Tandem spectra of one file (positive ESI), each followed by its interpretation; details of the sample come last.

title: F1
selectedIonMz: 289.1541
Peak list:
116.0721	100 C5H10NO2+
84.0813	69 C5H10N+
143.1194	20 C7H15N2O+
104.0535	19
151.0862	16 C8H11N2O+
185.1286	15 C9H17N2O2+
129.1002	15
175.1101	15
86.0972	14 C5H12N+
155.1211	13
203.1023	12
208.1059	12
159.0778	12 C6H11N2O3+
167.1170	12
212.1436	11 C15H18N+
143.0828	11 C6H11N2O2+
251.1497	11
96.0818	9 C6H10N+
Result: Likely formula C16H20N2O3 ([M+H]+, ion C16H21N2O3+). A better scan would help confirm this. (p = 0.74). Retention time: 1.9 min.

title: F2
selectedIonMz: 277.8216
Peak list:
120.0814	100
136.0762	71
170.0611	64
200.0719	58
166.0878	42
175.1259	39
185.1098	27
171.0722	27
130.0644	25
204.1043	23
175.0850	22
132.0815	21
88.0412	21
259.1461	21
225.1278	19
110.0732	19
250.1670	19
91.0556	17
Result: Formula: undetermined. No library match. Retention time: 2.2 min.

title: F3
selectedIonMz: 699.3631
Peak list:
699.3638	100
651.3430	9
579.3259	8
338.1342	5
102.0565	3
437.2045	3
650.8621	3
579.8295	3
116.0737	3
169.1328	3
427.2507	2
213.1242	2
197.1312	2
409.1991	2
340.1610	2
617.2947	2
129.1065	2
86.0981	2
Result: Formula: undetermined. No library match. Retention time: 3.1 min.

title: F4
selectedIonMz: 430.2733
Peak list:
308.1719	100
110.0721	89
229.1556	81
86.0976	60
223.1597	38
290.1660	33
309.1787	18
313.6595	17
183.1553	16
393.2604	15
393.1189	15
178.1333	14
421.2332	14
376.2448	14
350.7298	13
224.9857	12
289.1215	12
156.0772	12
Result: Small ions: 86.0976 C5H12N+. Commonly read as 86.0976 (leucine or isoleucine immonium), though other structures fit. Formula: undetermined. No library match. Retention time: 3.1 min.

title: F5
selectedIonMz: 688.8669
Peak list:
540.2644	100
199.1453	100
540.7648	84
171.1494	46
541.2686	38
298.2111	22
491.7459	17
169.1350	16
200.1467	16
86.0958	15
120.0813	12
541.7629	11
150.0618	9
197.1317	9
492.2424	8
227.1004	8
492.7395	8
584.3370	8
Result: Small ions: 169.1350 C9H17N2O+, 120.0813 C8H10N+, 86.0958 C5H12N+. Commonly read as 86.0958 (leucine or isoleucine immonium), though other structures fit. Formula: undetermined. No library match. Retention time: 3.5 min.

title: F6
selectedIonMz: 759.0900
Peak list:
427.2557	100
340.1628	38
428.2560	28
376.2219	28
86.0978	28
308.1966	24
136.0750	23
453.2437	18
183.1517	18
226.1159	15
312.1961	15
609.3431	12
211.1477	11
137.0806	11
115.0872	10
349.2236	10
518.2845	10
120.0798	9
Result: Small ions: 115.0872 C5H11N2O+, 86.0978 C5H12N+. Commonly read as 86.0978 (leucine or isoleucine immonium), though other structures fit. Formula: undetermined. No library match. Retention time: 3.5 min.

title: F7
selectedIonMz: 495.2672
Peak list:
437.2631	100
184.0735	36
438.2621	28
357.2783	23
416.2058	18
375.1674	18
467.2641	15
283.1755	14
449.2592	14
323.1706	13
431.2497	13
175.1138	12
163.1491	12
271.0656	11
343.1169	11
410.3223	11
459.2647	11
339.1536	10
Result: Losses from the precursor: CH2O2 + H2O to 431.2497. Small ions: 163.1491 C12H19+. Formula: undetermined. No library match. Retention time: 6.0 min.

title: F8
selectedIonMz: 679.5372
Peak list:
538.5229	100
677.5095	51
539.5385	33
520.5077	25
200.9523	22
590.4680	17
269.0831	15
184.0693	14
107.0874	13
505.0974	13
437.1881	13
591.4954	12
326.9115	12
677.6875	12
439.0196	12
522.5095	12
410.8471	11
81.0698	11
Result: Composition C36H76N2O7P+; not identified further. A better scan would help confirm this. Retention time: 6.2 min.

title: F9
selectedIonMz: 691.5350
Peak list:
550.5216	100 C35H68NO3+
551.5249	33
552.5377	30 C35H70NO3+
266.2842	8 C18H36N+
306.2795	8 C20H36NO+
184.0736	6 C5H15NO4P+
553.5363	5
532.5143	5
284.3050	4
267.2319	4 C17H31O2+
554.5360	4
81.0688	4
326.3074	4
284.2567	4
156.9852	4
217.0237	4
226.9572	3
550.4440	3
Result: Best ion formula, uncertain: C37H76N2O7P+. (p = 0.59). Retention time: 6.3 min.

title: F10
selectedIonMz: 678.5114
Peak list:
538.5178	100 C34H68NO3+
539.5180	63
678.5094	37 C36H73NO8P+ (precursor)
200.9512	31
590.4729	18
536.5081	18 C34H66NO3+
326.3071	13 C20H40NO2+
435.2824	12
521.5095	10
327.3046	10 C24H39+
518.4957	9 C34H64NO2+
540.5204	9
308.2903	9
312.2879	9
659.4948	7
254.2466	7
276.2731	7
520.5039	7
Result: Likely formula C36H72NO8P ([M+H]+, ion C36H73NO8P+). A better scan would help confirm this. (p = 0.73). Retention time: 6.5 min.

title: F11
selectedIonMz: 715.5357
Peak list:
574.5198	100 C35H69NNaO3+
672.4913	96 C35H72NNaO7P+
715.5393	89 C37H77N2NaO7P+ (precursor)
348.2883	73
184.0758	52 C12H10NO+
592.5293	41 C35H71NNaO4+
673.4958	40
572.5034	38
670.4775	25 C35H70NNaO7P+
575.5176	25
164.0083	24 C2H8NNaO4P+
573.5072	22
404.2583	17 C20H39NO5P+
674.5118	16
306.2835	14
713.5245	13
576.5308	10 C35H71NNaO3+
120.9640	10
Result: Composition C37H77N2NaO7P+; not identified further. Likely class: Organic phosphoric acids and derivatives. A better scan would help confirm this. (p = 0.96). Retention time: 6.6 min.

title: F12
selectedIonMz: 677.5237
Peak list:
538.5238	100 C34H68NO3+
200.9523	62
539.5242	58
590.4741	43
536.5032	28 C34H66NO3+
336.9251	24
326.3078	20 C20H40NO2+
435.2849	17
521.5164	15
264.2660	13
184.0726	12 C5H15NO4P+
158.9644	12
201.9592	11
308.2943	10 C20H38NO+
436.2899	10
518.4816	10
659.5051	10
606.5505	9
Result: Composition C36H74N2O7P+; not identified further. A better scan would help confirm this. (p = 0.96). Retention time: 6.6 min.

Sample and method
Source: Prevotella disiens
Instrument: maXis
This injection: strain: Prevotella disiens DNF00882; material: bacterial culture; medium: fecal culture medium with bile salts; extract: methanol; time: 72 h anaerobic incubation; method: polar C18 reverse phase, positive ESI, maXis Q-ToF
Data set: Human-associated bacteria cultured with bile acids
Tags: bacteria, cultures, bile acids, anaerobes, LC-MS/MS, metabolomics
